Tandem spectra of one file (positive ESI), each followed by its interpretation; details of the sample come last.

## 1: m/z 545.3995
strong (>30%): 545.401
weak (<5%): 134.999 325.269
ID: Ion C28H58NaO8+, likely [M+Na]+ of C28H58O8; structure open. This ion alone may not settle the call. RT 7.2 min.
Peaks: 325.269 C18H38NaO3+ | 545.401 C28H58NaO8+ (precursor)

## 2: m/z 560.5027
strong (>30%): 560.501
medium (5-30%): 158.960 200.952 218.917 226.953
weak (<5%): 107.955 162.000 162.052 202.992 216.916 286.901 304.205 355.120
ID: Reads as inorganic or metal-containing ion. A better scan would help confirm this. RT 9.4 min.

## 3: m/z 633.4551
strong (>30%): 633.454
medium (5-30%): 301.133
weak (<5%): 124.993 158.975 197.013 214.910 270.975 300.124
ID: Best ion formula, uncertain: C32H66NaO10+. This ion alone may not settle the call. RT 7.1 min.

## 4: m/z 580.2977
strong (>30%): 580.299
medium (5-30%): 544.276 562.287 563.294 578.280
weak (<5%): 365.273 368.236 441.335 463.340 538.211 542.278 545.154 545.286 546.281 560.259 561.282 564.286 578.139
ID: Neutral losses: H2O to 562.287, 2 H2O to 544.276. RT 5.4 min.

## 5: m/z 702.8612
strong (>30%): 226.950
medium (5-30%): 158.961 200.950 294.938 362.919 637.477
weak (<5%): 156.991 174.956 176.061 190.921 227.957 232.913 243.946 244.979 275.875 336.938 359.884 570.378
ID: Probably not a sample metabolite as such: salt cluster ion, C7H14O21P2Na9+. A better scan would help confirm this. RT 9.5 min.

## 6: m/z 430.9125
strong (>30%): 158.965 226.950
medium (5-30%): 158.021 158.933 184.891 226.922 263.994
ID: Reads as inorganic or metal-containing ion. RT 9.0 min.

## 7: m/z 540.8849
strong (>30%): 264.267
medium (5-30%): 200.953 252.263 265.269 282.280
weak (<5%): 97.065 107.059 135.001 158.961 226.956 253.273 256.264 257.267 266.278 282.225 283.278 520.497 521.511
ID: Reads as inorganic or metal-containing ion. A better scan would help confirm this. RT 9.4 min.

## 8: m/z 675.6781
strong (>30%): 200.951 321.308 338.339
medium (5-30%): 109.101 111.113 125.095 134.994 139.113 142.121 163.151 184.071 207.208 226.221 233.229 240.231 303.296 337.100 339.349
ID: Composition C44H87N2O2+; not identified further. A better scan would help confirm this. Some main peaks are unassigned, so the spectrum may be mixed. RT 8.3 min.

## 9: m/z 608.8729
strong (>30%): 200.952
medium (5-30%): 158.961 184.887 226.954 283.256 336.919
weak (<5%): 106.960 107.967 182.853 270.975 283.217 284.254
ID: Reads as inorganic or metal-containing ion. RT 8.9 min.

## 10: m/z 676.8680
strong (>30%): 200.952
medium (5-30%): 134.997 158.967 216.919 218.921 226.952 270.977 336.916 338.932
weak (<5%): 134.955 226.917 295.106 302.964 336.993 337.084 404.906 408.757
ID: Reads as inorganic or metal-containing ion. RT 9.6 min.

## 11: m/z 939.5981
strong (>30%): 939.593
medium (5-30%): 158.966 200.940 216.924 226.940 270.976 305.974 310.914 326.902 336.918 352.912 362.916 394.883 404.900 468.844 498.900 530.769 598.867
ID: Best ion formula, uncertain: C49H89NaO13P+. A better scan would help confirm this. RT 8.6 min.

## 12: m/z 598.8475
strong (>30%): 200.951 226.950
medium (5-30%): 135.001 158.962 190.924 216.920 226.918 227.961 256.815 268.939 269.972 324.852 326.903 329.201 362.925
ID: Reads as inorganic or metal-containing ion. RT 9.3 min.

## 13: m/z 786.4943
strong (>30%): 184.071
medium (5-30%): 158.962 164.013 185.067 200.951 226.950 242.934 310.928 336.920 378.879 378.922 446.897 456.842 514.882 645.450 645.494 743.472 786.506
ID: Best ion formula, uncertain: C43H74NNaO8P+. A better scan would help confirm this. RT 8.9 min.

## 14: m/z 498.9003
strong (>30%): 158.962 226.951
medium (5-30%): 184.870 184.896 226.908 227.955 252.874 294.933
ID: Reads as inorganic or metal-containing ion. RT 9.2 min.

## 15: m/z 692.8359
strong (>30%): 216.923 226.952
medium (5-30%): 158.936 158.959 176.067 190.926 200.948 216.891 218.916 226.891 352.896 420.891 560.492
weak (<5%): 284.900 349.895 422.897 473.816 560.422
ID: Reads as inorganic or metal-containing ion. RT 9.5 min.

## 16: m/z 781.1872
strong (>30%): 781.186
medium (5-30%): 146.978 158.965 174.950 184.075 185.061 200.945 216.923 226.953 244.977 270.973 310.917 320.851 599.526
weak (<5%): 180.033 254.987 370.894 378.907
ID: Reads as siloxane background ion. A better scan would help confirm this. RT 9.0 min.

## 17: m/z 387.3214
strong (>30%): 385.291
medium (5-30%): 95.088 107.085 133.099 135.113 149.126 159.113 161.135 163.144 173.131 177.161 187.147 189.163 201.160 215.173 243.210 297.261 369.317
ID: Composition C26H43O2+; not identified further. A better scan would help confirm this. Some main peaks are unassigned, so the spectrum may be mixed. RT 6.6 min.

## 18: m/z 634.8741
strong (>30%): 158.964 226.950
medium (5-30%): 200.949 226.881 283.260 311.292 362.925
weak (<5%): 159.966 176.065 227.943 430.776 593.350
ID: Reads as inorganic or metal-containing ion. RT 9.3 min.

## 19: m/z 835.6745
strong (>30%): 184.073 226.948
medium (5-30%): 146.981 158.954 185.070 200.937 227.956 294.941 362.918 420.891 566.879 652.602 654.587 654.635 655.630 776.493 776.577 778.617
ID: Likely the lipid SM 44:5;O2 (C49H91N2O6P, [M+H]+). A better scan would help confirm this. RT 8.4 min.
Peaks: 184.073 C5H15NO4P+ | 185.070 C11H9N2O+ | 652.602 C44H78NO2+

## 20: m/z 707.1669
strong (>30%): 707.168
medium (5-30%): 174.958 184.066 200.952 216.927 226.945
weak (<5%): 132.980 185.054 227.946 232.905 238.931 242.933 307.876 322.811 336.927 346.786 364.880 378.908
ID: Reads as siloxane background ion. A better scan would help confirm this. RT 8.6 min.

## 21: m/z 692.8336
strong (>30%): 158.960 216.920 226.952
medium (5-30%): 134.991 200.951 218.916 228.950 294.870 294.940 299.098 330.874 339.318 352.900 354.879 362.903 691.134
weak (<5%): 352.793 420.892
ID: Reads as inorganic or metal-containing ion. RT 9.1 min.

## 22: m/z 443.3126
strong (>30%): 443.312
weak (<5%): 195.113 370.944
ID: Best ion formula, uncertain: C28H43O4+. A better scan would help confirm this. RT 5.8 min.

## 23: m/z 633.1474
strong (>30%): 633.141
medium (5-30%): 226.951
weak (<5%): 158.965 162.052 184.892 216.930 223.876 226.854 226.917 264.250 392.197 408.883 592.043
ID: Reads as siloxane background ion. A better scan would help confirm this. RT 8.2 min.

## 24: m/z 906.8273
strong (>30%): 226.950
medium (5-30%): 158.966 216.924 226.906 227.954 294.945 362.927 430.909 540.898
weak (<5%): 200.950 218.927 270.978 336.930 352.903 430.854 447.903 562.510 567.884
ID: Probably not a sample metabolite as such: salt cluster ion, C13H13O26Na14+. RT 9.6 min.

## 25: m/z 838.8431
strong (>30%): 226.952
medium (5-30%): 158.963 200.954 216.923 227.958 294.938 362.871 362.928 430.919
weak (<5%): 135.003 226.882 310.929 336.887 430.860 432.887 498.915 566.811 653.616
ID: Probably not a sample metabolite as such: salt cluster ion, C12H8O20F6Na11+. RT 9.1 min.

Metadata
Source given for the study: animalia
MS platform: maXis
Preparation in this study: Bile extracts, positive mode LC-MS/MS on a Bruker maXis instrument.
Material: bile
Method: positive mode LC-MS/MS, maXis
Title: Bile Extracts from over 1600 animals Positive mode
Keywords: Bile Acids, Animals, Bile Salts
